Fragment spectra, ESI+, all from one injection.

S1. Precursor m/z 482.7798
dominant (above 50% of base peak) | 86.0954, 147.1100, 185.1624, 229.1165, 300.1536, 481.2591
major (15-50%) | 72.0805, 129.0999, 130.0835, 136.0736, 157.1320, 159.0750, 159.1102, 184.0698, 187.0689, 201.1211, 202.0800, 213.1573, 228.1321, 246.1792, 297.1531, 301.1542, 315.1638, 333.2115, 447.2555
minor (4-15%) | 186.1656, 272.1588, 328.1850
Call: By mass alone: 147.1100 C6H15N2O2+, 86.0954 C5H12N+, 72.0805 C4H10N+. Often a marker: 86.0954 (leucine or isoleucine immonium); isomers are possible. tR 3.1 min.

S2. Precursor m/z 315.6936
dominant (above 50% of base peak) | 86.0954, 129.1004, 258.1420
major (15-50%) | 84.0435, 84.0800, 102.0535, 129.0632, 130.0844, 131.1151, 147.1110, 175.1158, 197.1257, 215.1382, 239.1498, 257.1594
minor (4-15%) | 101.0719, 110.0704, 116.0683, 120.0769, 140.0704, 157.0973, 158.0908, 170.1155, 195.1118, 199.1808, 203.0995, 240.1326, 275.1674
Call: By mass alone: 102.0535 C4H8NO2+, 86.0954 C5H12N+, 84.0800 C5H10N+, 84.0435 C4H6NO+. Often a marker: 86.0954 (leucine or isoleucine immonium), 84.0800 (lysine or pipecolate immonium), 84.0435 (glutamate or glutamine fragment); isomers are possible. tR 1.3 min.

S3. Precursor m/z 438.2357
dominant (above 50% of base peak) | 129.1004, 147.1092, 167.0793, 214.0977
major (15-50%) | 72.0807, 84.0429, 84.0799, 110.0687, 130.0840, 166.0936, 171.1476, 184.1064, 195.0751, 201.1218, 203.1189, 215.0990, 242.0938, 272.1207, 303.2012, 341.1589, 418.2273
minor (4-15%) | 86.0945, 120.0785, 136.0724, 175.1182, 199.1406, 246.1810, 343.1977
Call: Losses from the precursor: HF to 418.2273. By mass alone: 86.0945 C5H12N+, 84.0799 C5H10N+, 72.0807 C4H10N+. Often a marker: 84.0799 (lysine or pipecolate immonium); isomers are possible. tR 2.7 min.

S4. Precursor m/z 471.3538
dominant (above 50% of base peak) | 86.0954 [C5H12N+], 199.1784 [C11H23N2O+], 227.1714 [C12H23N2O2+]
major (15-50%) | 245.1841 [C12H25N2O3+]
minor (4-15%) | 132.1005 [C6H14NO2+], 159.0865 [C5H11N4O2+], 200.1860, 228.1740, 340.2608 [C23H34NO+ (loss of CH13N3O4)]
Call: Likely formula C24H46N4O5 ([M+H]+, ion C24H47N4O5+). A better scan would help confirm this. tR 4.1 min.

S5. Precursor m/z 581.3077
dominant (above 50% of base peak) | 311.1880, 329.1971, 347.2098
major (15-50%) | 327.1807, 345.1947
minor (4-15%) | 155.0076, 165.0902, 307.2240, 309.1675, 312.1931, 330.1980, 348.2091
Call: The ion is C27H50O11P+. This ion alone may not settle the call. tR 6.5 min.

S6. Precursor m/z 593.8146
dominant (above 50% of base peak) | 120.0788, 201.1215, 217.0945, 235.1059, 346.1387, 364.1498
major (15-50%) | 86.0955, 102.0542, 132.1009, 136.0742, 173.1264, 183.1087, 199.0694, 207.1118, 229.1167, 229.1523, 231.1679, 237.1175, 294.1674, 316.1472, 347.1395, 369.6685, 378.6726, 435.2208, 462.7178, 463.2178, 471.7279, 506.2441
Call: By mass alone: 102.0542 C4H8NO2+, 86.0955 C5H12N+. Often a marker: 86.0955 (leucine or isoleucine immonium); isomers are possible. tR 3.4 min.

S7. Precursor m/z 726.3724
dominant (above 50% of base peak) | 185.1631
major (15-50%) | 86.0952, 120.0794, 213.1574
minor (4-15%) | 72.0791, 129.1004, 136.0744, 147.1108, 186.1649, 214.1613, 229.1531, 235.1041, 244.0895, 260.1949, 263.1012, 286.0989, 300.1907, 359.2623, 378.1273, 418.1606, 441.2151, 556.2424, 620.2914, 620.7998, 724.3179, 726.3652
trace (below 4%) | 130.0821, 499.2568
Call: By mass alone: 86.0952 C5H12N+. Often a marker: 86.0952 (leucine or isoleucine immonium); isomers are possible. tR 3.3 min.

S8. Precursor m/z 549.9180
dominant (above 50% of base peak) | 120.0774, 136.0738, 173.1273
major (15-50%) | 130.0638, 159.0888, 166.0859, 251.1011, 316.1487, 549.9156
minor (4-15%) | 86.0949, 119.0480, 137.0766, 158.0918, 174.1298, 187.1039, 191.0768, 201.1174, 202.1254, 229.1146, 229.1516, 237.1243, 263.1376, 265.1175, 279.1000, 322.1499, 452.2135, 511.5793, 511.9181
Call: By mass alone: 130.0638 C9H8N+, 86.0949 C5H12N+. Often a marker: 130.0638 (indole methylene); isomers are possible. tR 4.3 min.

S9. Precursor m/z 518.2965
dominant (above 50% of base peak) | 260.1369 [C14H18N3O2+], 288.1326
major (15-50%) | 129.0636 [C5H9N2O2+], 130.0630 [C9H8N+], 132.0791 [C9H10N+], 159.0897 [C10H11N2+], 187.0839 [C11H11N2O+], 261.1399
minor (4-15%) | 86.0945 [C5H12N+], 120.0782, 158.0800 [C7H12NO3+], 215.1382 [C10H19N2O3+], 231.1681 [C11H23N2O3+], 241.1317 [C15H17N2O+], 258.1570 [C15H20N3O+], 289.1357
trace (below 4%) | 72.0812, 85.0376, 136.0719, 143.0798, 188.0921, 197.1014, 213.1376, 242.1578, 270.1250, 286.1521, 337.2499, 387.1999
Call: Likely formula C26H39N5O6 ([M+H]+, ion C26H40N5O6+). tR 3.8 min.
Structure candidates for C26H39N5O6 [M+H]+, most likely first: CC(C)CC(NC(=O)C(NC(=O)C(Cc1c[nH]c2ccccc12)NC(=O)C(N)C(C)O)C(C)C)C(=O)O (in silico), p=0.05; CCC(C)C(NC(=O)C(NC(=O)C(Cc1c[nH]c2ccccc12)NC(=O)C(N)C(C)O)C(C)C)C(=O)O (in silico), p=0.05; not listed, p=0.90

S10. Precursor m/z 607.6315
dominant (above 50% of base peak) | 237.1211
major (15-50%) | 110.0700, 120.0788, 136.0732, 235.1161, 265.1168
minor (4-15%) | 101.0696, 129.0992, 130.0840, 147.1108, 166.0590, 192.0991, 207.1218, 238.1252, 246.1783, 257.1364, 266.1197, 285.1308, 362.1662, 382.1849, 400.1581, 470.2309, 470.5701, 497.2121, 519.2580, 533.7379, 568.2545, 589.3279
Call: By mass alone: 147.1108 C6H15N2O2+, 101.0696 C4H9N2O+. tR 3.2 min.

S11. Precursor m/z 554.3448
dominant (above 50% of base peak) | 369.3340 [C23H45O3+ (loss of C3H8NO6P)]
major (15-50%) | 370.3392
minor (4-15%) | 98.9847, 106.0475 [C3H8NO3+], 109.0974, 121.1004 [C9H13+], 155.0071, 173.0186 [C3H10O6P+], 279.2273 [C18H31O2+], 317.1759, 335.1873, 337.2048, 382.3281 [C23H44NO3+ (loss of C3H9O6P)]
Call: Likely the lipid LPS 20:0 (C26H52NO9P, [M+H]+). tR 7.7 min.

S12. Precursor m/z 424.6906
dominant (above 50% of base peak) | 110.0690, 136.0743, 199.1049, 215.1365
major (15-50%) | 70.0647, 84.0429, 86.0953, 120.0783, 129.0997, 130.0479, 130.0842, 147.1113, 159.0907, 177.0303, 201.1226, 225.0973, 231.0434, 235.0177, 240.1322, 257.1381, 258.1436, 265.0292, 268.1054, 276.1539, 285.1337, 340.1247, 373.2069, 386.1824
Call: By mass alone: 86.0953 C5H12N+, 70.0647 C4H8N+. Often a marker: 86.0953 (leucine or isoleucine immonium), 70.0647 (proline immonium); isomers are possible. tR 2.9 min.

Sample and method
Sample origin: Mus musculus
MS platform: impact
Preparation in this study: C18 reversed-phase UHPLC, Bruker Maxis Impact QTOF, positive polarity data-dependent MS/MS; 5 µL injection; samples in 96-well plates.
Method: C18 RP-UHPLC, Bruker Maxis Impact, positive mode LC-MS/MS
